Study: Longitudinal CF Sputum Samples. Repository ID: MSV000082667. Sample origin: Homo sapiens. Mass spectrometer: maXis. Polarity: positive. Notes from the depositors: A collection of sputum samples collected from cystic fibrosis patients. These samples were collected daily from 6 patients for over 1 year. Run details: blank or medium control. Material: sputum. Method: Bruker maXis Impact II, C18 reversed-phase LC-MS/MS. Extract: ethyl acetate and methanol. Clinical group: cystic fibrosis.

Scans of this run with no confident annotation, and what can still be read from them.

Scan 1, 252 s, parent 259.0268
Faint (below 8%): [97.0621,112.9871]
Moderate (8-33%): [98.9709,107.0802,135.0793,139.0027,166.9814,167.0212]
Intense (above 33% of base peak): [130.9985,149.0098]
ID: Reads as metal adduct ion. (p = 0.82)

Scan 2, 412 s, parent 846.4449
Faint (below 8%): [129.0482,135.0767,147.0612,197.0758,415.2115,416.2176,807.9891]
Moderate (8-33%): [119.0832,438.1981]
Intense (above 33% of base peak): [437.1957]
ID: Tentative composition C48H64NO12+. Another ion of the same compound would help confirm this. (p = 0.72).
Peak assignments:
- 437.1957: C26H29O6+
- 415.2115: C24H31O6+

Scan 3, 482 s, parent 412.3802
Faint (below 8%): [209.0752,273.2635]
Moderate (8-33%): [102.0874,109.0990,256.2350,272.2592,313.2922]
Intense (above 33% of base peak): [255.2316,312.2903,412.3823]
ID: Likely formula C25H49NO3 ([M+H]+, ion C25H50NO3+). Class: Fatty Acyls. (p = 0.87).
Candidates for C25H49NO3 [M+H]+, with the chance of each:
- CCCCCCCCCCCCCC(=O)OCCN1C(C)(C)CC(O)CC1(C)C (in silico) (0.18)
- not listed (0.82)
Peak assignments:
- 412.3823: C25H50NO3+ precursor
- 312.2903: C19H38NO2+
- 272.2592: C16H34NO2+
- 255.2316: C16H31O2+

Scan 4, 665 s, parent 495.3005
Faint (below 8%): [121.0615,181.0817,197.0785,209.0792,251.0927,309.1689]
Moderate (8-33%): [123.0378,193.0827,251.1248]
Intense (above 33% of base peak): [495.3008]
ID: Tentative composition C29H45NaO3P+. Another ion of the same compound would help confirm this.

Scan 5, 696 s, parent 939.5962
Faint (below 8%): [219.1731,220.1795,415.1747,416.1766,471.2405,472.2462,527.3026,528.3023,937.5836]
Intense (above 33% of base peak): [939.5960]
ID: Tentatively the lipid PI 40:3 (C49H89O13P, [M+Na]+). A better scan would help confirm this. (p = 0.68)

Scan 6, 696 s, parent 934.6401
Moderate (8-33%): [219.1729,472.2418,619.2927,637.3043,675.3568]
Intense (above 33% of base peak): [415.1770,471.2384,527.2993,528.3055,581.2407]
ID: Tentative composition C56H88NO10+. Another ion of the same compound would help confirm this. (p = 0.66).
Peak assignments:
- 637.3043: C36H45O10+
- 581.2407: C32H37O10+
- 527.2993: C31H43O7+
- 471.2384: C27H35O7+
- 219.1729: C15H23O+

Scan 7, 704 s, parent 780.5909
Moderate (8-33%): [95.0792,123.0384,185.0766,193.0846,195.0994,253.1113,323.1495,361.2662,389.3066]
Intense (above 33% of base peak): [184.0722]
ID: Tentative composition C45H83NO7P+. Class: Glycerophospholipids. (p = 0.76).
Peak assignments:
- 195.0994: C11H15O3+
- 193.0846: C11H13O3+
- 184.0722: C5H15NO4P+
